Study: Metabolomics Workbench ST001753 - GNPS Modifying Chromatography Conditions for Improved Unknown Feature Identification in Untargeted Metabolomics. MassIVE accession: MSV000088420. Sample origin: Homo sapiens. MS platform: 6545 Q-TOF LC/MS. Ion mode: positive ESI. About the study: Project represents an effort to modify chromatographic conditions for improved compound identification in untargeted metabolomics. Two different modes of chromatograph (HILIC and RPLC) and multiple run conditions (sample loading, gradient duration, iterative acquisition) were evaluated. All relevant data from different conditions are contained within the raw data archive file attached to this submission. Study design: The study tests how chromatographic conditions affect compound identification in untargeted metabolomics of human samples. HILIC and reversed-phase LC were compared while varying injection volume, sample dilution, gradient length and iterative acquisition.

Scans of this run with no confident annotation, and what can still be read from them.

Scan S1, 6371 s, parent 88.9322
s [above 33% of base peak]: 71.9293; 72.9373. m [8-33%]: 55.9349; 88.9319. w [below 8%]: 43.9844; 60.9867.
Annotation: Likely inorganic or metal-containing ion. Estimated probability 0.80.

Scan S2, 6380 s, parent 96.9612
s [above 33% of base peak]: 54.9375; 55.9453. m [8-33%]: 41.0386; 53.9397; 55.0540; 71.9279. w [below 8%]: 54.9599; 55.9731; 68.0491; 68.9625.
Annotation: Likely inorganic or metal-containing ion. Estimated probability 0.80.

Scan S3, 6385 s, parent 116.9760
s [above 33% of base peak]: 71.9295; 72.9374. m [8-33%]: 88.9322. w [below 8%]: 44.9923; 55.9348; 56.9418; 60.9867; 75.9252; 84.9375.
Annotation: Likely inorganic or metal-containing ion. Estimated probability 0.80.

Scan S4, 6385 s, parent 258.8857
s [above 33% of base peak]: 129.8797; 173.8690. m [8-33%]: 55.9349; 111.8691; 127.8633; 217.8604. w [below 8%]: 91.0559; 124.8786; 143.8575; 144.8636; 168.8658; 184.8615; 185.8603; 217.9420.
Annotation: Likely inorganic or metal-containing ion. Estimated probability 0.80.

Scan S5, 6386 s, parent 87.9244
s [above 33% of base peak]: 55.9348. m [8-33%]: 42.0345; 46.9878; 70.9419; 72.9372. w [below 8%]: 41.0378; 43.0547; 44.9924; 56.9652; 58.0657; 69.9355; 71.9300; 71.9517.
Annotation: Likely inorganic or metal-containing ion. Estimated probability 0.80.

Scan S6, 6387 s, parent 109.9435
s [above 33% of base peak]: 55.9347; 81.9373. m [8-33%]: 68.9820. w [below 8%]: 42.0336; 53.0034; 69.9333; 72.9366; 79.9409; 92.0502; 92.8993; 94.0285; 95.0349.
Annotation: Likely inorganic or metal-containing ion. Estimated probability 0.80.

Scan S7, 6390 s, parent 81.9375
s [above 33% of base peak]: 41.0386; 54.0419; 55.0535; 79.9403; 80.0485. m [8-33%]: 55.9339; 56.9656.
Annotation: Formula: undetermined. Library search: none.

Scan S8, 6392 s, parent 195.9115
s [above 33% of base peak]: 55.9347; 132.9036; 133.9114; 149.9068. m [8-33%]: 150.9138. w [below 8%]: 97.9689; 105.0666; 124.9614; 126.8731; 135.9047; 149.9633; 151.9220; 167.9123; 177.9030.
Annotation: Likely inorganic or metal-containing ion. Estimated probability 0.80.

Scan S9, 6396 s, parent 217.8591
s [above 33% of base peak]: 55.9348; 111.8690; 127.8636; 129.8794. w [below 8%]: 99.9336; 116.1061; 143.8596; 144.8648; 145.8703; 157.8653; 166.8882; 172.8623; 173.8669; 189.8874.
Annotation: Likely inorganic or metal-containing ion. Estimated probability 0.80.

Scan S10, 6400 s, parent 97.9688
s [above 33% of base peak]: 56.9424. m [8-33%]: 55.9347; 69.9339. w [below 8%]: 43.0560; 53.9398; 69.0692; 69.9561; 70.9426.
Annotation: Likely inorganic or metal-containing ion. Estimated probability 0.80.

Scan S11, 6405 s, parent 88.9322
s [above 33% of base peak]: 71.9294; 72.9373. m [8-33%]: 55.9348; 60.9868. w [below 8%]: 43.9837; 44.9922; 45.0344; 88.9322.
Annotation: Likely inorganic or metal-containing ion. Estimated probability 0.80.

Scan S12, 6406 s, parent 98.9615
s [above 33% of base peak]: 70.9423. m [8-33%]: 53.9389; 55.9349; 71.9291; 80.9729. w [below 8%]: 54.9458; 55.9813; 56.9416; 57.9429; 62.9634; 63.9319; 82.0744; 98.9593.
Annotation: Likely inorganic or metal-containing ion. Estimated probability 0.80.

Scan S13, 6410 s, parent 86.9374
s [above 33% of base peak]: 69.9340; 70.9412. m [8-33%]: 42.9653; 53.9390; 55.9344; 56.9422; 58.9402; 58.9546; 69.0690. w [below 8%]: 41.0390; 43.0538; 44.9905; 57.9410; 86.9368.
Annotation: Formula: undetermined. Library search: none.

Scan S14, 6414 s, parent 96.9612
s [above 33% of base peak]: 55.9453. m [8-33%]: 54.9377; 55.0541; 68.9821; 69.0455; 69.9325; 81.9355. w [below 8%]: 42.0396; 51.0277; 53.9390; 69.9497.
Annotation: Likely inorganic or metal-containing ion. Estimated probability 0.80.

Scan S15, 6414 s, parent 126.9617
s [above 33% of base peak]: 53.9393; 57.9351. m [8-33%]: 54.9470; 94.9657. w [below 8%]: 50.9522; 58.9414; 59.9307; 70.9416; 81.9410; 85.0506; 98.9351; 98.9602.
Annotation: Likely inorganic or metal-containing ion. Estimated probability 0.80.

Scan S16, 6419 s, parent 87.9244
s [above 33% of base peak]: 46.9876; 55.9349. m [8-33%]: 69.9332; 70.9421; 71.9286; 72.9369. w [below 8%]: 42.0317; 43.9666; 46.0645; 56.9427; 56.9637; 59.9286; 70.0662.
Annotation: Likely inorganic or metal-containing ion. Estimated probability 0.80.

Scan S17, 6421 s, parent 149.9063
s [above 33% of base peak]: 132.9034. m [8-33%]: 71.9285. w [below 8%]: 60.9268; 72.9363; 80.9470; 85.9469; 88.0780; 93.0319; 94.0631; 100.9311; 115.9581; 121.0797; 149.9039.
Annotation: Likely inorganic or metal-containing ion. Estimated probability 0.80.

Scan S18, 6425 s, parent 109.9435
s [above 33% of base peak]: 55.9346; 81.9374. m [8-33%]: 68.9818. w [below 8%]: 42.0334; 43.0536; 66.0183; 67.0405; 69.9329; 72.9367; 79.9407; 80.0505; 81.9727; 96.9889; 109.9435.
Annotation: Likely inorganic or metal-containing ion. Estimated probability 0.80.

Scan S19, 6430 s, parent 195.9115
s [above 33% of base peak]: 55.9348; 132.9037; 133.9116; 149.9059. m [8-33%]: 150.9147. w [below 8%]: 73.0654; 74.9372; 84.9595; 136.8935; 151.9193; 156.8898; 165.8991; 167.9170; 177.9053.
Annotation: Likely inorganic or metal-containing ion. Estimated probability 0.80.

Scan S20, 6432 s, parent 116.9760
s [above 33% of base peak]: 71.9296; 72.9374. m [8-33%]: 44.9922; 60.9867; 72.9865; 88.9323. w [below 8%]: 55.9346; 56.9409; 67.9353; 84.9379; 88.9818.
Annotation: Likely inorganic or metal-containing ion. Estimated probability 0.80.

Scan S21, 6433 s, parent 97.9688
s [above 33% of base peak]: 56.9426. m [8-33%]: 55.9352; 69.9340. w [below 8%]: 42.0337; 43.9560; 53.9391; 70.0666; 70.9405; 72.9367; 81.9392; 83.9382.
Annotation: Likely inorganic or metal-containing ion. Estimated probability 0.80.

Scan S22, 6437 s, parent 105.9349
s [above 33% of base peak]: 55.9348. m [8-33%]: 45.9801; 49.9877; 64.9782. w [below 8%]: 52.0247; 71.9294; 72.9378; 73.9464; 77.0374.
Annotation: Likely inorganic or metal-containing ion. Estimated probability 0.80.

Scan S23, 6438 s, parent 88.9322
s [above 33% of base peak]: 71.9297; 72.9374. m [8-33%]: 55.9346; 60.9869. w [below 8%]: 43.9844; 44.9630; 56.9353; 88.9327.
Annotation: Likely inorganic or metal-containing ion. Estimated probability 0.80.

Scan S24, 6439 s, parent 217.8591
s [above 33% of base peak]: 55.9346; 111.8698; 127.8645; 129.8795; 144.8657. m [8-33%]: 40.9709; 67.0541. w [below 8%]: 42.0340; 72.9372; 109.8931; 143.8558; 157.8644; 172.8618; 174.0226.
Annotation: Likely inorganic or metal-containing ion. Estimated probability 0.80.

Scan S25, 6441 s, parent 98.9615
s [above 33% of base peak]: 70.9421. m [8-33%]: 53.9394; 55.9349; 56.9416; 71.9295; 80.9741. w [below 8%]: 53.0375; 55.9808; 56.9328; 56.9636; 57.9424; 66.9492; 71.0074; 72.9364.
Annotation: Likely inorganic or metal-containing ion. Estimated probability 0.80.

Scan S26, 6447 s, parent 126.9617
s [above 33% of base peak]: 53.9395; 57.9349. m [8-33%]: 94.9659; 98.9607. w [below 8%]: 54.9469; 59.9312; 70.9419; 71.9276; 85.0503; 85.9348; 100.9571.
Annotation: Likely inorganic or metal-containing ion. Estimated probability 0.80.

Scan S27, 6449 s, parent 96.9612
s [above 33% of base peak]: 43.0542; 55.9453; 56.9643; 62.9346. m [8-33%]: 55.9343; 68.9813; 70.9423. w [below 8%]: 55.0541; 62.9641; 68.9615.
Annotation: Likely inorganic or metal-containing ion. Estimated probability 0.65.

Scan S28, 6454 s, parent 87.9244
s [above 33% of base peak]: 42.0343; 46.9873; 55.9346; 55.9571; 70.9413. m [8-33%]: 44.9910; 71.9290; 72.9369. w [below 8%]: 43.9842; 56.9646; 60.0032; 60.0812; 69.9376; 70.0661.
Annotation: Likely inorganic or metal-containing ion. Estimated probability 0.80.

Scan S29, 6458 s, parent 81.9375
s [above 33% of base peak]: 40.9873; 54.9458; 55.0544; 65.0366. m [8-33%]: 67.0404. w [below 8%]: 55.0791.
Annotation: Likely inorganic or metal-containing ion. This scan alone may not settle the call. Estimated probability 0.78.
